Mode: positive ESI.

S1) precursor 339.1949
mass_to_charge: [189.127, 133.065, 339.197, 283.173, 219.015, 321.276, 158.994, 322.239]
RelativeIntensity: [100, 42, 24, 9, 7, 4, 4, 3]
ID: Candidate ion formulas, none certain: C22H27O3+ (score 0.84, explains 43%). Under C22H27O3+: peaks explained: 189.127 C13H17O+, 133.065 C9H9O+. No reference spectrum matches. RT = 1.6 min

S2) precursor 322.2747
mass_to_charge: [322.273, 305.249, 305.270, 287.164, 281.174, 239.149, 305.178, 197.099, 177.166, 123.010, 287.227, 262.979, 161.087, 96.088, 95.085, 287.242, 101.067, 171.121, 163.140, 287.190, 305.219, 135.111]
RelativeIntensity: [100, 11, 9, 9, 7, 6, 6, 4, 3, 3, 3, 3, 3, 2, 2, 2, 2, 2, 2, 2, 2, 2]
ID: Best ion formula, uncertain: C20H36NO2+. RT = 1.6 min

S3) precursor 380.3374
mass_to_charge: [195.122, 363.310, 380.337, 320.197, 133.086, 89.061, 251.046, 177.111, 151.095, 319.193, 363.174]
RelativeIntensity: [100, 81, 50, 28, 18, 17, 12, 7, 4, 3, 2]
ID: [M+NH4]+ of C20H42O5; probably 3,6,9,12-Tetraoxatetracosan-1-ol, CCCCCCCCCCCCOCCOCCOCCOCCO or a near isomer. RT = 1.8 min.
Peaks:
195.122: C8H19O5+
363.310: C20H43O5+
380.337: C20H46NO5+ (precursor)
Possible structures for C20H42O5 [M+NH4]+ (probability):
3,6,9,12-Tetraoxatetracosan-1-ol, CCCCCCCCCCCCOCCOCCOCCOCCO 78%
2-[2-[2-[2-(3-methylundecoxy)ethoxy]ethoxy]ethoxy]ethanol, CCCCCCCCC(C)CCOCCOCCOCCOCCO 4%
something else 18%

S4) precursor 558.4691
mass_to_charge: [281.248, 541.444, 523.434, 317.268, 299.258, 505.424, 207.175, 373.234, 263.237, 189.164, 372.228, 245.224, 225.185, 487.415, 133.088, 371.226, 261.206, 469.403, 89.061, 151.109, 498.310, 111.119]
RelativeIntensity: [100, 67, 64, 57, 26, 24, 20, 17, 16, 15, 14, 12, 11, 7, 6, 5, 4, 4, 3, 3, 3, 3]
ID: Best ion formula, uncertain: C32H64NO6+. RT = 1.6 min.
Peaks:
189.164: C14H21+
207.175: C14H23O+
225.185: C14H25O2+
263.237: C18H31O+
281.248: C18H33O2+
299.258: C18H35O3+
317.268: C18H37O4+
487.415: C32H55O3+
505.424: C32H57O4+
523.434: C32H59O5+
541.444: C32H61O6+

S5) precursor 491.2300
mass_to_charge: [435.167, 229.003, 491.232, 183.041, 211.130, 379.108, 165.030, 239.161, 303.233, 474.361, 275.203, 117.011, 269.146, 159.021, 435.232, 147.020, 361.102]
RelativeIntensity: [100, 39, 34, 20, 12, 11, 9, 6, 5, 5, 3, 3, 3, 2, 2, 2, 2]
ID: Best ion formula, uncertain: C23H41O7P2+. RT = 1.7 min.
Peaks:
165.030: C5H10O4P+
229.003: C5H11O6P2+
303.233: C20H31O2+
379.108: C15H25O7P2+
435.167: C19H33O7P2+
491.232: C23H41O7P2+ (precursor)

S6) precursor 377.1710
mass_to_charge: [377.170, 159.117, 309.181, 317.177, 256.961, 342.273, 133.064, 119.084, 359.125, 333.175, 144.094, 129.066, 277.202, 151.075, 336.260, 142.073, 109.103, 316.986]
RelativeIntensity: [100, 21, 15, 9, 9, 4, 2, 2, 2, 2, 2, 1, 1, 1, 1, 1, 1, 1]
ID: C22H26NaO4+; most likely C22H26O4 as [M+Na]+. No structure assigned. Another ion of the same compound would help confirm this. RT = 1.6 min.
Peaks:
133.064: C9H9O+
151.075: C9H11O2+
159.117: C12H15+
377.170: C22H26NaO4+ (precursor)

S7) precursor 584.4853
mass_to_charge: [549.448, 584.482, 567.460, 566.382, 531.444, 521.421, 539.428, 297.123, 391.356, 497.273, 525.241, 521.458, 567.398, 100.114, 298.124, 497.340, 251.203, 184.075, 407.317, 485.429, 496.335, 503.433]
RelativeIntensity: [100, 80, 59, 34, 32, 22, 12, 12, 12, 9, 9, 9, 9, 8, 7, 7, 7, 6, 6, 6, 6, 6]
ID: Precursor loses NH3 to 567.460, H2O + NH3 to 549.448, C2H7N to 539.428. No confident formula. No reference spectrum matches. RT = 1.5 min

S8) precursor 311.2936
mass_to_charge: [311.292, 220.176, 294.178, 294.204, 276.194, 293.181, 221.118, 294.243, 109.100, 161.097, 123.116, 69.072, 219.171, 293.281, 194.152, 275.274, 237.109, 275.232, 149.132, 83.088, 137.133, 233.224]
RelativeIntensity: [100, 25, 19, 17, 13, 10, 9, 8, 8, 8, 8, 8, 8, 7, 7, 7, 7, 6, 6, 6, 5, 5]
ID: Best ion formula, uncertain: C20H39O2+. RT = 1.7 min

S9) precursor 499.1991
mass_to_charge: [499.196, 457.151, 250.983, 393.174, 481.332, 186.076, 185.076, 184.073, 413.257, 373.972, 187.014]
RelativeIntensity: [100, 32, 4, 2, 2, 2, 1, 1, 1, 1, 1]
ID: Best ion formula, uncertain: C22H38NaO7P2+. Another ion of the same compound would help confirm this. RT = 1.6 min.
Peaks:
250.983: C5H10NaO6P2+
393.174: C21H31O3P2+
457.151: C19H32NaO7P2+
499.196: C22H38NaO7P2+ (precursor)

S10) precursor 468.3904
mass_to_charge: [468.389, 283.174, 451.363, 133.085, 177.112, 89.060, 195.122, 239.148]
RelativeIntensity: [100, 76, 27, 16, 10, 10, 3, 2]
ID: [M+NH4]+ of C24H50O7; a weak lead is Hexaethylene glycol monododecyl ether, CCCCCCCCCCCCOCCOCCOCCOCCOCCOCCO or something close to it. Likely class: Organooxygen compounds. RT = 1.6 min.
Peaks:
283.174: C12H27O7+
451.363: C24H51O7+
468.389: C24H54NO7+ (precursor)
Possible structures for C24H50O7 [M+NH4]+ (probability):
Hexaethylene glycol monododecyl ether, CCCCCCCCCCCCOCCOCCOCCOCCOCCOCCO 27%
CCCCCCCCCCC(C)OCCOCCOCCOCCOCCOCCO (in silico) 4%
CCCCCCCC(CCCC)OCCOCCOCCOCCOCCOCCO 3%
something else 66%

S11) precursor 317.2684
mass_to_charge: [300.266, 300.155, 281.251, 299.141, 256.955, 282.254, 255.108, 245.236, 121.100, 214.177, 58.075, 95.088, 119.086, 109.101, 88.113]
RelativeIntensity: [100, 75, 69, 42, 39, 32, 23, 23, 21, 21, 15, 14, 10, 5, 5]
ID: C18H37O4+; most likely C18H36O4 as [M+H]+. No structure assigned. RT = 1.8 min

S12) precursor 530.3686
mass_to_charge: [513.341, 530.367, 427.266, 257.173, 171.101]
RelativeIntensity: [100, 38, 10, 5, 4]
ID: C28H52NO8+; most likely C28H48O8 as [M+NH4]+. No structure assigned. RT = 1.9 min.
Peaks:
427.266: C23H39O7+
513.341: C28H49O8+
530.367: C28H52NO8+ (precursor)
Possible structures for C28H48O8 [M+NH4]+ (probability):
CC1(C)COC(=O)CCCCCCCC(=O)OCC(C)(C)COC(=O)CCCCCCCC(=O)OC1 (in silico) 14%
something else 86%

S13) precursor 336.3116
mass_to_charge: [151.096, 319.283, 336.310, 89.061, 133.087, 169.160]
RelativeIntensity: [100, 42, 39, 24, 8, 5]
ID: [M+NH4]+ of C18H38O4; probably Triethylene Glycol Monododecyl Ether, CCCCCCCCCCCCOCCOCCOCCO or a near isomer. Likely class: Organooxygen compounds. RT = 1.8 min.
Peaks:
151.096: C6H15O4+
319.283: C18H39O4+
336.310: C18H42NO4+ (precursor)
Possible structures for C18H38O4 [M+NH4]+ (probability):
Triethylene Glycol Monododecyl Ether, CCCCCCCCCCCCOCCOCCOCCO 80%
2-[2-[2-(10-methylundecoxy)ethoxy]ethoxy]ethanol, CC(C)CCCCCCCCCOCCOCCOCCO 3%
something else 17%

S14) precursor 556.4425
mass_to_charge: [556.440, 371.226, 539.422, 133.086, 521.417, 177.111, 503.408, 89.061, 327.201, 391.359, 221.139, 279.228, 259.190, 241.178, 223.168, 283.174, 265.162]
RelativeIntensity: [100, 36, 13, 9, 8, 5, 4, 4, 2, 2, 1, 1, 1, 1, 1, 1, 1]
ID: [M+NH4]+ of C28H58O9; a weak lead is Octaethylene glycol monododecyl ether, CCCCCCCCCCCCOCCOCCOCCOCCOCCOCCOCCOCCO or something close to it. RT = 1.7 min.
Peaks:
89.061: C4H9O2+
133.086: C6H13O3+
327.201: C14H31O8+
371.226: C16H35O9+
391.359: C26H47O2+
556.440: C28H62NO9+ (precursor)
Possible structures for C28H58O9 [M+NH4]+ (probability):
Octaethylene glycol monododecyl ether, CCCCCCCCCCCCOCCOCCOCCOCCOCCOCCOCCOCCO 59%
CCCCCCCCCCC(C)OCCOCCOCCOCCOCCOCCOCCOCCO (in silico) 3%
something else 38%

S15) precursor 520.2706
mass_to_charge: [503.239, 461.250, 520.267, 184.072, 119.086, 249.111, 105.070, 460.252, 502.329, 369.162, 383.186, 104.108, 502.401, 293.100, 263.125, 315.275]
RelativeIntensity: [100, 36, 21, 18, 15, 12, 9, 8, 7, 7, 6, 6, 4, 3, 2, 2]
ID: Small ions: 119.086 C9H11+, 105.070 C8H9+. No confident formula. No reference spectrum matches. RT = 1.7 min

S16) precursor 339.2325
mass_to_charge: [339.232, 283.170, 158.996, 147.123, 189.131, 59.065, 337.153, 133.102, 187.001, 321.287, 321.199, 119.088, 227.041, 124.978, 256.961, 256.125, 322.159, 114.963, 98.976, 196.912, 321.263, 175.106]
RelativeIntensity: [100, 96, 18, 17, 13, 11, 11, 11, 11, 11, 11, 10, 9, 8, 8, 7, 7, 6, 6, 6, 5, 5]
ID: Precursor loses C4H8 to 283.170. Small ions: 133.102 C10H13+. No confident formula. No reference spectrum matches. RT = 1.8 min

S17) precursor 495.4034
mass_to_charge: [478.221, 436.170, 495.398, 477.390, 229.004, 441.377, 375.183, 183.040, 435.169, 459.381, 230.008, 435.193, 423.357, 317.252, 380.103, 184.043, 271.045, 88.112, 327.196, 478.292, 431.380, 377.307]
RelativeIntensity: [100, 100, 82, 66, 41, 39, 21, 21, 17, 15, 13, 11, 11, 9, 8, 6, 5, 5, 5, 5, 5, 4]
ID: Precursor loses 2 H2O to 459.381. Small ions: 88.112 C5H14N+. No confident formula. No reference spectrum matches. RT = 1.6 min

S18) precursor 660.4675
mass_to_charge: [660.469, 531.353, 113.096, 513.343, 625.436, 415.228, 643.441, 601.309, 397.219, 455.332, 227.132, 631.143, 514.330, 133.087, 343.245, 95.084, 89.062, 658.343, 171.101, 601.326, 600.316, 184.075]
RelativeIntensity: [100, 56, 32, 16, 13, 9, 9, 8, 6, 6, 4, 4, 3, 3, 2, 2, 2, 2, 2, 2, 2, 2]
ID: Precursor loses NH3 to 643.441. Small ions: 113.096 C7H13O+. No confident formula. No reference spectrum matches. RT = 1.7 min

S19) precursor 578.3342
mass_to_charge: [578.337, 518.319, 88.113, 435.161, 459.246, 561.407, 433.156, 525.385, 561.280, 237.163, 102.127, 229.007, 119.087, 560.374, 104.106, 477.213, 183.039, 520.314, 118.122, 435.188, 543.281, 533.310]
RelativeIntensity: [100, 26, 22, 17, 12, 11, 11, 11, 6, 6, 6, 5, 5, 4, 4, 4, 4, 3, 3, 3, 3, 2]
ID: Small ions: 118.122 C6H16NO+, 104.106 C5H14NO+, 102.127 C6H16N+. No confident formula. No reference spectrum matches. RT = 1.7 min

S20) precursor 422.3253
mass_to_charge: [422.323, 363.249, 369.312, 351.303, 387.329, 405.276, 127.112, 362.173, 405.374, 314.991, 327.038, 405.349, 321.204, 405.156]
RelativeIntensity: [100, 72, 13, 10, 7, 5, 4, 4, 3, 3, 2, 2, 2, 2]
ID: A weak lead: CAR 16:0, C23H45NO4, [M+Na]+. RT = 1.6 min.
Peaks:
127.112: C8H15O+
363.249: C20H36NaO4+
422.323: C23H45NNaO4+ (precursor)

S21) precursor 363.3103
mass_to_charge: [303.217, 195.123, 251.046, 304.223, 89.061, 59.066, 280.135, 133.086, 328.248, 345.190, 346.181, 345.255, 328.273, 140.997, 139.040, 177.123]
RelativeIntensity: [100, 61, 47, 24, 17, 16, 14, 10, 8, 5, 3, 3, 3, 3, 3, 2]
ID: Best ion formula, uncertain: C20H43O5+. RT = 1.8 min

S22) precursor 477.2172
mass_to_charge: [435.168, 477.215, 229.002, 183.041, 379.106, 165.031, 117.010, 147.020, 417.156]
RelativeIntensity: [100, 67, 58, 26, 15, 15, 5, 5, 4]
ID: Best ion formula, uncertain: C22H39O7P2+. Likely class: Benzene and substituted derivatives. RT = 1.7 min.
Peaks:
147.020: C5H8O3P+
165.031: C5H10O4P+
229.002: C5H11O6P2+
379.106: C15H25O7P2+
435.168: C19H33O7P2+
477.215: C22H39O7P2+ (precursor)

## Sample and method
Organism or sample type: Homo sapiens
Sample metadata: material: postmortem serum; method: positive mode; clinical group: control (non-SIDS death)
Study: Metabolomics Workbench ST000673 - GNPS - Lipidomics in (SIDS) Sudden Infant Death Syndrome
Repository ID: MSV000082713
